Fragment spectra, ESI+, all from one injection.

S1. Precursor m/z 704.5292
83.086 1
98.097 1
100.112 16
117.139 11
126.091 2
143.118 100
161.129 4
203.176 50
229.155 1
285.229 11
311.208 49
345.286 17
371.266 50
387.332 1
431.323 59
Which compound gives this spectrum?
Small ions: 143.118 C7H15N2O+, 117.139 C6H17N2+, 100.112 C6H14N+. It comes off at 374 s.

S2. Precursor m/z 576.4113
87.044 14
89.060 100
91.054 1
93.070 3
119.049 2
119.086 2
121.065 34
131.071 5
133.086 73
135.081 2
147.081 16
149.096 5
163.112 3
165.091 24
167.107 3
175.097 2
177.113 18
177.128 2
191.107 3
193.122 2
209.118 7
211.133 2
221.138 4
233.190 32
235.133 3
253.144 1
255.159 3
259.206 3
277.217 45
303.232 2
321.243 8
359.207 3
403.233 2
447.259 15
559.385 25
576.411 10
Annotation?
[M+NH4]+ of C30H54O9; best candidate, uncertain: Anapoe-X-114, CC(C)(C)CC(C)(C)c1ccc(OCCOCCOCCOCCOCCOCCOCCOCCO)cc1. Confidence 0.53. It comes off at 370 s.
Possible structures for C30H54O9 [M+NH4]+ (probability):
Anapoe-X-114, CC(C)(C)CC(C)(C)c1ccc(OCCOCCOCCOCCOCCOCCOCCOCCO)cc1 (53%)
CCCCCCCCc1ccc(OCCOCCOCCOCCOCCOCCOCCOCCO)cc1 (11%)
none of these (36%)
Peaks:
m/z 87.044 C4H7O2+
m/z 89.060 C4H9O2+
m/z 121.065 C8H9O+
m/z 131.071 C6H11O3+
m/z 133.086 C6H13O3+
m/z 147.081 C10H11O+
m/z 149.096 C10H13O+
m/z 165.091 C10H13O2+
m/z 177.113 C8H17O4+
m/z 209.118 C12H17O3+
m/z 233.190 C16H25O+
m/z 277.217 C18H29O2+
m/z 447.259 C22H39O9+
m/z 559.385 C30H55O9+ loss of NH3
m/z 576.411 C30H58NO9+ precursor

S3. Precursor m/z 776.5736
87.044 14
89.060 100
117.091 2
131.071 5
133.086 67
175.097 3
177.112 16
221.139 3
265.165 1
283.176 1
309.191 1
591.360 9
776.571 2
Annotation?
Best ion formula, uncertain: C38H82NO14+. Likely class: Organooxygen compounds. Confidence 0.50. It comes off at 378 s.
Possible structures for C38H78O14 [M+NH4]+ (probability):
CCCCCCCCCCCCOCCOCCOCCOCCOCCOCCOCCOCCOCCOCCOCCOCCOCCO (42%)
none of these (58%)
Peaks:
m/z 87.044 C4H7O2+
m/z 89.060 C4H9O2+
m/z 131.071 C6H11O3+
m/z 133.086 C6H13O3+
m/z 177.112 C8H17O4+
m/z 591.360 C26H55O14+
m/z 776.571 C38H82NO14+ precursor

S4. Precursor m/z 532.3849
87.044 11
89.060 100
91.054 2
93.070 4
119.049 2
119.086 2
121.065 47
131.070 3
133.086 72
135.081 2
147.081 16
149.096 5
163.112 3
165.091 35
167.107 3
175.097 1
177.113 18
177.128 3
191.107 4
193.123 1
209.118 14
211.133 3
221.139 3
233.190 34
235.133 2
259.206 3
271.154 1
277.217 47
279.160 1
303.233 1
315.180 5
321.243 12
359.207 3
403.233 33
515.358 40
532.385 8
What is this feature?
Likely CC(C)(C)CC(C)(C)c1ccc(OCCOCCOCCOCCOCCOCCOCCO)cc1 (C28H50O8, [M+NH4]+). Likely class: Benzene and substituted derivatives. Confidence 0.78. It comes off at 371 s.
Possible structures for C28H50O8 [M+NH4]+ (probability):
CC(C)(C)CC(C)(C)c1ccc(OCCOCCOCCOCCOCCOCCOCCO)cc1 (78%)
none of these (22%)
Peaks:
m/z 87.044 C4H7O2+
m/z 93.070 C7H9+
m/z 121.065 C8H9O+
m/z 147.081 C10H11O+
m/z 149.096 C10H13O+
m/z 165.091 C10H13O2+
m/z 191.107 C12H15O2+
m/z 209.118 C12H17O3+
m/z 233.190 C16H25O+
m/z 277.217 C18H29O2+
m/z 315.180 C16H27O6+
m/z 403.233 C20H35O8+
m/z 515.358 C28H51O8+ loss of NH3
m/z 532.385 C28H54NO8+ precursor

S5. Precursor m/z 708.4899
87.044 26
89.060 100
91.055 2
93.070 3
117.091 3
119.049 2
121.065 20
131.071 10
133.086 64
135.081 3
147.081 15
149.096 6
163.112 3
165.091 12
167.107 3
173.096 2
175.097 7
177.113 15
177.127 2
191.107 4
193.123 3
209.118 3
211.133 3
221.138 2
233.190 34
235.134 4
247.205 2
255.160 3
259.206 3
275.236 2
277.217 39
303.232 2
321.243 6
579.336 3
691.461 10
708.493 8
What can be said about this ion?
[M+NH4]+ of C36H66O12; best candidate, uncertain: Octoxynol-11, CC(C)(C)CC(C)(C)c1ccc(OCCOCCOCCOCCOCCOCCOCCOCCOCCOCCOCCO)cc1. Confidence 0.58. It comes off at 370 s.
Possible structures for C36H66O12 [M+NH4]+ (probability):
Octoxynol-11, CC(C)(C)CC(C)(C)c1ccc(OCCOCCOCCOCCOCCOCCOCCOCCOCCOCCOCCO)cc1 (58%)
CCCCCCCCc1ccc(OCCOCCOCCOCCOCCOCCOCCOCCOCCOCCOCCO)cc1 (8%)
none of these (34%)
Peaks:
m/z 87.044 C4H7O2+
m/z 89.060 C4H9O2+
m/z 121.065 C8H9O+
m/z 131.071 C6H11O3+
m/z 133.086 C6H13O3+
m/z 147.081 C10H11O+
m/z 149.096 C10H13O+
m/z 165.091 C10H13O2+
m/z 175.097 C8H15O4+
m/z 177.113 C8H17O4+
m/z 191.107 C12H15O2+
m/z 233.190 C16H25O+
m/z 277.217 C18H29O2+
m/z 321.243 C20H33O3+
m/z 691.461 C36H67O12+ loss of NH3
m/z 708.493 C36H70NO12+ precursor

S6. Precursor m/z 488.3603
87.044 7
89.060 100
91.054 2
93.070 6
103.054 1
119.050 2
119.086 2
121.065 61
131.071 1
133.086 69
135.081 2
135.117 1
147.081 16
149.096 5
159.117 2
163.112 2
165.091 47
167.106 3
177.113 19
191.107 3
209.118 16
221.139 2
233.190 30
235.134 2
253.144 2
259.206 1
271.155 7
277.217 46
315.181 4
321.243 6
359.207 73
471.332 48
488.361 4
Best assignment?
Likely CC(C)(C)CC(C)(C)c1ccc(OCCOCCOCCOCCOCCOCCO)cc1 (C26H46O7, [M+NH4]+). Likely class: Benzene and substituted derivatives. Confidence 0.78. It comes off at 372 s.
Possible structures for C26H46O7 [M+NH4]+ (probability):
CC(C)(C)CC(C)(C)c1ccc(OCCOCCOCCOCCOCCOCCO)cc1 (78%)
none of these (22%)
Peaks:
m/z 87.044 C4H7O2+
m/z 93.070 C7H9+
m/z 121.065 C8H9O+
m/z 147.081 C10H11O+
m/z 149.096 C10H13O+
m/z 165.091 C10H13O2+
m/z 209.118 C12H17O3+
m/z 233.190 C16H25O+
m/z 271.155 C14H23O5+
m/z 359.207 C18H31O7+
m/z 471.332 C26H47O7+ loss of NH3
m/z 488.361 C26H50NO7+ precursor

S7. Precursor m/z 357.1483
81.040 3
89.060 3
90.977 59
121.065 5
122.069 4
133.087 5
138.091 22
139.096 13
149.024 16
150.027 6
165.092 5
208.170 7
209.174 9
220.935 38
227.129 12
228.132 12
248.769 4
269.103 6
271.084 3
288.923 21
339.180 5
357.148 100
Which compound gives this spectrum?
Small ions: 165.092 C10H13O2+, 138.091 C8H12NO+, 133.087 C6H13O3+, 121.065 C8H9O+, 89.060 C4H9O2+. It comes off at 372 s.

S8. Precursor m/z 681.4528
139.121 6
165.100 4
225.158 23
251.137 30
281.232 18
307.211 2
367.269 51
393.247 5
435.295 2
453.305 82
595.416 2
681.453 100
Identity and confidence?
Best ion formula, uncertain: C32H62N6NaO8+. Confidence 0.58. It comes off at 374 s.
Peaks:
m/z 139.121 C6H16N2Na+
m/z 165.100 C7H14N2NaO+
m/z 225.158 C10H22N2NaO2+
m/z 251.137 C11H20N2NaO3+
m/z 281.232 C13H30N4NaO+
m/z 681.453 C32H62N6NaO8+ precursor

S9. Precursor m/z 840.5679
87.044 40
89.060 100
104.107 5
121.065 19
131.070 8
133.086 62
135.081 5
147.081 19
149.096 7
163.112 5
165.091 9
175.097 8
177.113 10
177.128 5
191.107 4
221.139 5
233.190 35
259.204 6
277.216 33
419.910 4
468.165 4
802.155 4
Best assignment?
Ion C42H82NO15+, likely [M+NH4]+ of C42H78O15; structure open. Confidence 0.73. It comes off at 362 s.
Possible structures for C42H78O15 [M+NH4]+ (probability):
Triton X-100.14, CC(C)(C)CC(C)(C)c1ccc(OCCOCCOCCOCCOCCOCCOCCOCCOCCOCCOCCOCCOCCOCCO)cc1 (30%)
CCCCCCCCc1ccc(OCCOCCOCCOCCOCCOCCOCCOCCOCCOCCOCCOCCOCCOCCO)cc1 (15%)
none of these (55%)
Peaks:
m/z 87.044 C4H7O2+
m/z 89.060 C4H9O2+
m/z 121.065 C8H9O+
m/z 131.070 C6H11O3+
m/z 133.086 C6H13O3+
m/z 135.081 C9H11O+
m/z 147.081 C10H11O+
m/z 149.096 C10H13O+
m/z 163.112 C11H15O+
m/z 165.091 C10H13O2+
m/z 175.097 C8H15O4+
m/z 177.113 C8H17O4+
m/z 177.128 C12H17O+
m/z 191.107 C12H15O2+
m/z 221.139 C10H21O5+
m/z 233.190 C16H25O+
m/z 277.216 C18H29O2+

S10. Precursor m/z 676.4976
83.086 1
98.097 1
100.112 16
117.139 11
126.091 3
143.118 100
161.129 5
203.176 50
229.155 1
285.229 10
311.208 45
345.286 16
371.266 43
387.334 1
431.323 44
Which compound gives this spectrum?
Best ion formula, uncertain: C32H66N7O8+. Another ion of the same compound would help confirm this. Confidence 0.82. It comes off at 374 s.
Peaks:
m/z 100.112 C6H14N+
m/z 117.139 C6H17N2+
m/z 143.118 C7H15N2O+
m/z 161.129 C7H17N2O2+
m/z 203.176 C10H23N2O2+
m/z 285.229 C14H29N4O2+
m/z 345.286 C17H37N4O3+
m/z 371.266 C18H35N4O4+
m/z 431.323 C21H43N4O5+

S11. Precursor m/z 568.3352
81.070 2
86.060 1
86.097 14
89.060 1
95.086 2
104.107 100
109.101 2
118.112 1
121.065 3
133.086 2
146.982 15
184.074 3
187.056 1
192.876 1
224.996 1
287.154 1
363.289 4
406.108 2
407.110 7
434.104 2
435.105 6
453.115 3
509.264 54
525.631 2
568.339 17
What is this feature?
Ion C28H52NNaO7P+, likely [M+Na]+ of C28H52NO7P; structure open. Likely class: Glycerophospholipids. Confidence 0.92. It comes off at 356 s.
Peaks:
m/z 86.097 C5H12N+
m/z 104.107 C5H14NO+
m/z 146.982 C2H5NaO4P+
m/z 509.264 C25H43NaO7P+ loss of C3H9N
m/z 568.339 C28H52NNaO7P+ precursor

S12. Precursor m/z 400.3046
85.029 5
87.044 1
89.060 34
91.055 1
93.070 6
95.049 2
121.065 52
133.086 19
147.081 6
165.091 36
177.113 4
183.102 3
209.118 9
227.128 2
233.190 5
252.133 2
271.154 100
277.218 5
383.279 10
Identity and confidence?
Likely Triton X-45(n=4), CC(C)(C)CC(C)(C)c1ccc(OCCOCCOCCOCCO)cc1 (C22H38O5, [M+NH4]+). Likely class: Benzene and substituted derivatives. Confidence 0.79. It comes off at 373 s.
Possible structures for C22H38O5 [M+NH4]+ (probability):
Triton X-45(n=4), CC(C)(C)CC(C)(C)c1ccc(OCCOCCOCCOCCO)cc1 (79%)
none of these (21%)
Peaks:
m/z 85.029 C4H5O2+
m/z 93.070 C7H9+
m/z 121.065 C8H9O+
m/z 147.081 C10H11O+
m/z 165.091 C10H13O2+
m/z 209.118 C12H17O3+
m/z 271.154 C14H23O5+
m/z 383.279 C22H39O5+ loss of NH3

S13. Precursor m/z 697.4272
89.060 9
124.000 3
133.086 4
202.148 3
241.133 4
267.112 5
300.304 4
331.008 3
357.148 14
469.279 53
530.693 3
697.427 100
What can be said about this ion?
Ion C32H62KN6O8+, likely [M+K]+ of C32H62N6O8; structure open. Likely class: Organic carbonic acids and derivatives. Another ion of the same compound would help confirm this. Confidence 0.75. It comes off at 376 s.
Peaks:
m/z 241.133 C15H17N2O+
m/z 267.112 C16H15N2O2+
m/z 331.008 C11H8KN4O6+
m/z 697.427 C32H62KN6O8+ precursor

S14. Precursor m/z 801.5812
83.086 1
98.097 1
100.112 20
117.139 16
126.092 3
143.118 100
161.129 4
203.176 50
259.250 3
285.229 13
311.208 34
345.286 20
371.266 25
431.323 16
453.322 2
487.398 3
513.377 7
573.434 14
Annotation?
Small ions: 143.118 C7H15N2O+, 117.139 C6H17N2+, 100.112 C6H14N+. It comes off at 361 s.

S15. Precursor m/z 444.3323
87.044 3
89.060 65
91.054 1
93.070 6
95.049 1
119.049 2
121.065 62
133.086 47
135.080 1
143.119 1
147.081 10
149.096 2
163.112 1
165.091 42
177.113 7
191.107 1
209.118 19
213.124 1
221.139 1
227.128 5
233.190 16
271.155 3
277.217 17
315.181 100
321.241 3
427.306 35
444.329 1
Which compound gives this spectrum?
Likely CC(C)(C)CC(C)(C)c1ccc(OCCOCCOCCOCCOCCO)cc1 (C24H42O6, [M+NH4]+). Likely class: Benzene and substituted derivatives. Confidence 0.77. It comes off at 373 s.
Possible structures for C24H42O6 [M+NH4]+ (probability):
CC(C)(C)CC(C)(C)c1ccc(OCCOCCOCCOCCOCCO)cc1 (77%)
none of these (23%)
Peaks:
m/z 93.070 C7H9+
m/z 121.065 C8H9O+
m/z 147.081 C10H11O+
m/z 165.091 C10H13O2+
m/z 209.118 C12H17O3+
m/z 227.128 C12H19O4+
m/z 233.190 C16H25O+
m/z 315.181 C16H27O6+
m/z 427.306 C24H43O6+ loss of NH3
m/z 444.329 C24H46NO6+ precursor

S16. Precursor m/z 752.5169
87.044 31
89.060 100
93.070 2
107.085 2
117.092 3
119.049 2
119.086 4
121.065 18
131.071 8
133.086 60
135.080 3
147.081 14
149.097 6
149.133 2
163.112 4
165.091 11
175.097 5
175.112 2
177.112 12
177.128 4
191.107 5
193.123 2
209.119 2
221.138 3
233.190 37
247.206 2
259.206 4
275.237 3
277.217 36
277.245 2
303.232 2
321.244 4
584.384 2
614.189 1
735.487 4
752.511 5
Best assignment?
[M+NH4]+ of C38H70O13; best candidate, uncertain: CC(C)(C)CC(C)(C)c1ccc(OCCOCCOCCOCCOCCOCCOCCOCCOCCOCCOCCOCCO)cc1. Likely class: Benzene and substituted derivatives. Confidence 0.59. It comes off at 364 s.
Possible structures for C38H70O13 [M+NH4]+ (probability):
CC(C)(C)CC(C)(C)c1ccc(OCCOCCOCCOCCOCCOCCOCCOCCOCCOCCOCCOCCO)cc1 (59%)
CCCCCCCCc1ccc(OCCOCCOCCOCCOCCOCCOCCOCCOCCOCCOCCOCCO)cc1 (8%)
none of these (33%)
Peaks:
m/z 87.044 C4H7O2+
m/z 89.060 C4H9O2+
m/z 121.065 C8H9O+
m/z 131.071 C6H11O3+
m/z 133.086 C6H13O3+
m/z 147.081 C10H11O+
m/z 149.097 C10H13O+
m/z 165.091 C10H13O2+
m/z 175.097 C8H15O4+
m/z 177.112 C8H17O4+
m/z 191.107 C12H15O2+
m/z 233.190 C16H25O+
m/z 277.217 C18H29O2+
m/z 321.244 C20H33O3+
m/z 752.511 C38H74NO13+ precursor

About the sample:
Organism or sample type: Mus musculus
MS platform: Q Exactive
Sample: material: feces
Title: IHCair BSH mouse fecal QE
